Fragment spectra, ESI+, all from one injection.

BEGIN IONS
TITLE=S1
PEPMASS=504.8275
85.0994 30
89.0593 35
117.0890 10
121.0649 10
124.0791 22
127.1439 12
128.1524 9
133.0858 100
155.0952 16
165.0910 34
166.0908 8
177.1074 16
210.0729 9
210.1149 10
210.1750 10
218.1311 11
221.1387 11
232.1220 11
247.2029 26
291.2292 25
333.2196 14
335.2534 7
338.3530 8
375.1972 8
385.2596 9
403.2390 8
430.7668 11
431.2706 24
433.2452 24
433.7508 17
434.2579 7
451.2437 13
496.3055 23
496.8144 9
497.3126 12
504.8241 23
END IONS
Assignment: By mass alone: 133.0858 C6H13O3+, 121.0649 C8H9O+, 89.0593 C4H9O2+. No formula scored well. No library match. RT 384 s.

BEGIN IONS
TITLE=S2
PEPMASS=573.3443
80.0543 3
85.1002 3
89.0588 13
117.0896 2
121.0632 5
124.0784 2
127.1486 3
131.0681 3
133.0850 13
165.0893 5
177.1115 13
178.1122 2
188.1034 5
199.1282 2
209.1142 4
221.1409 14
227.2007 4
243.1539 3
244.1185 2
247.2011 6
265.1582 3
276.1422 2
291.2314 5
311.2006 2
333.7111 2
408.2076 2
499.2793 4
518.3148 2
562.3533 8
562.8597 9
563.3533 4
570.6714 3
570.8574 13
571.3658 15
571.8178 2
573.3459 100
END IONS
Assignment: By mass alone: 127.1486 C9H19+, 89.0588 C4H9O2+, 85.1002 C6H13+. No formula scored well. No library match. RT 382 s.

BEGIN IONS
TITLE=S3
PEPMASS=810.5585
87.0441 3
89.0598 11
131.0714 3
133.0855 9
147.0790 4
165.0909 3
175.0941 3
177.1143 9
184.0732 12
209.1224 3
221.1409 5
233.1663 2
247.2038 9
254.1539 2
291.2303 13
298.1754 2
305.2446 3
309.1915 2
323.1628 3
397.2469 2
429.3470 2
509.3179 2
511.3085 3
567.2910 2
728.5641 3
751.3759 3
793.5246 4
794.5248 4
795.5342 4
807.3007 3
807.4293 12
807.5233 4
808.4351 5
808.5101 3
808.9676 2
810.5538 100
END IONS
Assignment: By mass alone: 89.0598 C4H9O2+, 87.0441 C4H7O2+. No formula scored well. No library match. RT 386 s.

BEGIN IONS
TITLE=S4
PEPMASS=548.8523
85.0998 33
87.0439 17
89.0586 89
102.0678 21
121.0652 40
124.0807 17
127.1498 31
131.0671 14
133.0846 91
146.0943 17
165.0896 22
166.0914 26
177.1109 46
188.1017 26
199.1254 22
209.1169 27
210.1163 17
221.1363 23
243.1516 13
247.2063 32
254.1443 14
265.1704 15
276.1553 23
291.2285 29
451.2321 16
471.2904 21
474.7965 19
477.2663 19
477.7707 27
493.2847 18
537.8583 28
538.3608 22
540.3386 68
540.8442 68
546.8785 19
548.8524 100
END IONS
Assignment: By mass alone: 121.0652 C8H9O+, 89.0586 C4H9O2+, 87.0439 C4H7O2+. No formula scored well. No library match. RT 383 s.

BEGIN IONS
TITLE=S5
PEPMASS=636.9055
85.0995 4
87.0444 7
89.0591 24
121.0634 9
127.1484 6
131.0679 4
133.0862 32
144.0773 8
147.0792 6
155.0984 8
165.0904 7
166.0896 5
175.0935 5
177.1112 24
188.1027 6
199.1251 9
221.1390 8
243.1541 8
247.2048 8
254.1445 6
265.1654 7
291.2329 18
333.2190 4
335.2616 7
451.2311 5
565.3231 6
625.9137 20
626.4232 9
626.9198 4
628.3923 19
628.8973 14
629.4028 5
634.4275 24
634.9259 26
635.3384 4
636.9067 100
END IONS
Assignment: By mass alone: 133.0862 C6H13O3+, 127.1484 C9H19+, 89.0591 C4H9O2+, 87.0444 C4H7O2+. No formula scored well. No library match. RT 381 s.

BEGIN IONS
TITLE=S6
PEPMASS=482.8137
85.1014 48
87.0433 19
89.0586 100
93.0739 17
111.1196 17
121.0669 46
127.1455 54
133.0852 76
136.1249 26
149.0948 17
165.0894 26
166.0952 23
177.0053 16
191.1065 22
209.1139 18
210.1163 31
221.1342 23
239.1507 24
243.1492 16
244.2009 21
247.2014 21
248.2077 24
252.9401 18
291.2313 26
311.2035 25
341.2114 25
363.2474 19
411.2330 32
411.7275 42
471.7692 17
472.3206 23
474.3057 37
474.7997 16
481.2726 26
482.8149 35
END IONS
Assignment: By mass alone: 89.0586 C4H9O2+, 87.0433 C4H7O2+, 85.1014 C6H13+. No formula scored well. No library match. RT 385 s.

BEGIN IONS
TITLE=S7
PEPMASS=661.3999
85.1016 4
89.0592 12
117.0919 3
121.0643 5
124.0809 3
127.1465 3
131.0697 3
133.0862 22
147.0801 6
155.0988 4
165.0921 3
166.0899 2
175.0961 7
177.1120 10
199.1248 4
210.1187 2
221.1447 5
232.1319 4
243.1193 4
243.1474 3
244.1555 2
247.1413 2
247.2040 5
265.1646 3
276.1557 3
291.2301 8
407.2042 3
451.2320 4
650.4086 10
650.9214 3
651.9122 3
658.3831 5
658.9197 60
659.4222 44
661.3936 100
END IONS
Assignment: By mass alone: 133.0862 C6H13O3+, 89.0592 C4H9O2+, 85.1016 C6H13+. No formula scored well. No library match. RT 381 s.

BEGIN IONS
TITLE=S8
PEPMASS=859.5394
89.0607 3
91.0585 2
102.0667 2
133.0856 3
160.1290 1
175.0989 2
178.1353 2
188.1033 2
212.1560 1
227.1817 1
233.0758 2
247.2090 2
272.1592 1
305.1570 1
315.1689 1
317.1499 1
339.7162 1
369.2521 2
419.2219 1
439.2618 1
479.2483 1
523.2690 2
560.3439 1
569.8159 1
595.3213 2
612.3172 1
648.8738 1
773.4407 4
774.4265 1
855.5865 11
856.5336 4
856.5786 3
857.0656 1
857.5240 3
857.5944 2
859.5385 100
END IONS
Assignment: Ion formula probably C43H80NaO15+. This scan alone may not settle the call. RT 385 s.

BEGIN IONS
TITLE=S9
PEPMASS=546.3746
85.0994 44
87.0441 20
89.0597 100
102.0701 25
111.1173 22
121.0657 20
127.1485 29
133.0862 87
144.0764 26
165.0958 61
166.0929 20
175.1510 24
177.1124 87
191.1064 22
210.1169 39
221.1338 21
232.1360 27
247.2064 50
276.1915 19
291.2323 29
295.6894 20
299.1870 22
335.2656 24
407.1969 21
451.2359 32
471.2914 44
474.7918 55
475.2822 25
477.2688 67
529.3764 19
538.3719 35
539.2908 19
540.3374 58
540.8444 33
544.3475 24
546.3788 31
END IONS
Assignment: By mass alone: 133.0862 C6H13O3+, 127.1485 C9H19+, 111.1173 C8H15+, 89.0597 C4H9O2+, 87.0441 C4H7O2+. No formula scored well. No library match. RT 383 s.

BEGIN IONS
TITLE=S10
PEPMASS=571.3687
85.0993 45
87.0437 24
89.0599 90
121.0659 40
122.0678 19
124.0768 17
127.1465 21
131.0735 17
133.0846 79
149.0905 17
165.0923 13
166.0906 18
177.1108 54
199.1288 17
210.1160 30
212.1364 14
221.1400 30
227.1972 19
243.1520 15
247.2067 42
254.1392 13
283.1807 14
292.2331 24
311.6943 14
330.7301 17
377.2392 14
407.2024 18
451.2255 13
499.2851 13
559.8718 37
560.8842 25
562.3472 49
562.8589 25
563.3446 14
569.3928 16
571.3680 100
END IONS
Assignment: Composition C27H55O12+; not identified further. This scan alone may not settle the call. RT 383 s.

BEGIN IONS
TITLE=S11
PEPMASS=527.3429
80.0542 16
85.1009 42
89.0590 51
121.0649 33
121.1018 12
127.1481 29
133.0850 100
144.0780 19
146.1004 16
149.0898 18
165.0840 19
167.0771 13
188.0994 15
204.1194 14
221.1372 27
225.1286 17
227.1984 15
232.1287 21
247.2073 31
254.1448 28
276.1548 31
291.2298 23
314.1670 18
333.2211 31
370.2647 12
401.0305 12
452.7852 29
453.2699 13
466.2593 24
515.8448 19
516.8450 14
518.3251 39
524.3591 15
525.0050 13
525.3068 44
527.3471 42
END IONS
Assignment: Ion formula probably C25H51O11+. RT 384 s.

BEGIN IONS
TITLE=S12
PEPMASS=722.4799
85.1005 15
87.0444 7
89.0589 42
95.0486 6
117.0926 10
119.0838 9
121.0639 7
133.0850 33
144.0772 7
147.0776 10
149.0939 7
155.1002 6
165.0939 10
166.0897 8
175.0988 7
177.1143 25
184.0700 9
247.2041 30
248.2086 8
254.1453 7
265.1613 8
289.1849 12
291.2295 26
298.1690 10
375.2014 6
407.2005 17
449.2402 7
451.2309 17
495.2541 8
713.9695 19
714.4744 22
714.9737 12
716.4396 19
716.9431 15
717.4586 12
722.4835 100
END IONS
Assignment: By mass alone: 89.0589 C4H9O2+, 87.0444 C4H7O2+, 85.1005 C6H13+. No formula scored well. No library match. RT 379 s.

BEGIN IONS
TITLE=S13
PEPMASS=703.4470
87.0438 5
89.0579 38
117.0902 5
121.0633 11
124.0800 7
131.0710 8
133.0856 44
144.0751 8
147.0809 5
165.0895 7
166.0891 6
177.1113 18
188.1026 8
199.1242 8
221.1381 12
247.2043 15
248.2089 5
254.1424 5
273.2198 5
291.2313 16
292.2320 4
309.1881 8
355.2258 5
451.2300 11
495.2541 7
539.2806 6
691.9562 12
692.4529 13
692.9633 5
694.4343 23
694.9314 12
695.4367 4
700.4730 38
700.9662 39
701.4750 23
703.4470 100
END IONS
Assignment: By mass alone: 131.0710 C6H11O3+, 87.0438 C4H7O2+. No formula scored well. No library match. RT 379 s.

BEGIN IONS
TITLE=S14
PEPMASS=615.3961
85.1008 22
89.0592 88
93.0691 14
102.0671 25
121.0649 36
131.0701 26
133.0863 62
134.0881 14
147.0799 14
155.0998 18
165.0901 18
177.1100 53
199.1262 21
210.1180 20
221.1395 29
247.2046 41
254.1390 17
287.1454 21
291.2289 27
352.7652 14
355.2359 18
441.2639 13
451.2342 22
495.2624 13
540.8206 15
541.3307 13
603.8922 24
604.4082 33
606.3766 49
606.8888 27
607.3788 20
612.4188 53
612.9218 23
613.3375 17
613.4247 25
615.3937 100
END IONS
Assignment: Ion formula probably C29H59O13+. This scan alone may not settle the call. RT 382 s.

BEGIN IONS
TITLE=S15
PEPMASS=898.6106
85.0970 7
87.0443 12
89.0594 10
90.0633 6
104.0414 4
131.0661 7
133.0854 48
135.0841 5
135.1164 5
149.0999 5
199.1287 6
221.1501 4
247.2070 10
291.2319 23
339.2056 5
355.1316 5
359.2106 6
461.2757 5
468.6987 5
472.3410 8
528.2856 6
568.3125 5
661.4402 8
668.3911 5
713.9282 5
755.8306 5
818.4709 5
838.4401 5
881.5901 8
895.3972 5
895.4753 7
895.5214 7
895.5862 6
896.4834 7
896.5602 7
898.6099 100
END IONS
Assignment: C45H88NO16+; most likely C45H84O16 as [M+NH4]+. No structure assigned. RT 385 s.
Structure candidates for C45H84O16 [M+NH4]+, most likely first: 44% CCCCCCCCCc1ccc(OCCOCCOCCOCCOCCOCCOCCOCCOCCOCCOCCOCCOCCOCCOCCO)cc1; 4% CCCCCCCCCc1ccccc1OCCOCCOCCOCCOCCOCCOCCOCCOCCOCCOCCOCCOCCOCCOCCO; 52% other
Peaks: 87.0443 C4H7O2+; 89.0594 C4H9O2+; 133.0854 C6H13O3+; 135.1164 C10H15+; 291.2319 C19H31O2+; 355.1316 C24H19O3+; 359.2106 C21H29NO4+•; 472.3410 C29H46NO4+; 661.4402 C34H63NO11+•; 898.6099 C45H88NO16+ (precursor)

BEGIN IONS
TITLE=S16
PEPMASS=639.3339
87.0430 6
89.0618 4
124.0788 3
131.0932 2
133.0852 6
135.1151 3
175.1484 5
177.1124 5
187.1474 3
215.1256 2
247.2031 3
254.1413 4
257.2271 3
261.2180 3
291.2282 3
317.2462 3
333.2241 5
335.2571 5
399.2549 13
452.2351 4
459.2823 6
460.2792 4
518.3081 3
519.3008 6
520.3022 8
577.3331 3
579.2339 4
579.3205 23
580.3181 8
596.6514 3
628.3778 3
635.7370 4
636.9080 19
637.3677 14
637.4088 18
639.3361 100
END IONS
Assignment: Ion formula probably C31H52NaO12+. This scan alone may not settle the call. RT 385 s.

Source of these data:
Sample origin: Homo sapiens
Instrument: maXis impact HD
Preparation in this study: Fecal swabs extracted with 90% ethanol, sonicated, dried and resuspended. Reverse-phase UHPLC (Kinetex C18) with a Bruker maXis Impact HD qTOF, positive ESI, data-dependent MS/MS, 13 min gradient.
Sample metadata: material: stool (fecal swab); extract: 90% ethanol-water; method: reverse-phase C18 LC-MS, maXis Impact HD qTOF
Dataset: American Gut Phase 1 - Metabolomics
Accession: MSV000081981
